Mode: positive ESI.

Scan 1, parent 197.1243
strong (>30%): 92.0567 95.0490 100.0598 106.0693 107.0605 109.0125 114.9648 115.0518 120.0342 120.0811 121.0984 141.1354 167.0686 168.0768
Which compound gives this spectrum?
Unknown. Retention 1 s.

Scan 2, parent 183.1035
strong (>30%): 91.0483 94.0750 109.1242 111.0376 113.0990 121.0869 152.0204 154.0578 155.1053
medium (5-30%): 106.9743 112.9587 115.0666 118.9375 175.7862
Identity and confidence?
Best ion formula, uncertain: C10H15O3+. This scan alone may not settle the call. Some main peaks are unassigned, so the spectrum may be mixed. Retention 60 s.

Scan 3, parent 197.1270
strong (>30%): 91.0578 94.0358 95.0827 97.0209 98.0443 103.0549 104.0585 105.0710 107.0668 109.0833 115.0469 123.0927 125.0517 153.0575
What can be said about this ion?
Fragments with one fitting formula: 123.0927 C7H11N2+. Retention 62 s.

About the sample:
Species: Bacteria (unidentified marine isolate)
Mass spectrometer: micrOTOF-Q II
Preparation in this study: Cultures in A1 liquid medium extracted with ethyl acetate; reverse phase C18 LC-MS on micrOTOF-Q II, electrospray positive mode.
Study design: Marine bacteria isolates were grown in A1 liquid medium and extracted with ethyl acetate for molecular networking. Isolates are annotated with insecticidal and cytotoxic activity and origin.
Sample metadata: insecticidal activity class: C; extract: ethyl acetate; medium: A1 liquid medium; material: bacterial culture extract; method: C18 reverse phase, ESI positive, micrOTOF-Q II
Title: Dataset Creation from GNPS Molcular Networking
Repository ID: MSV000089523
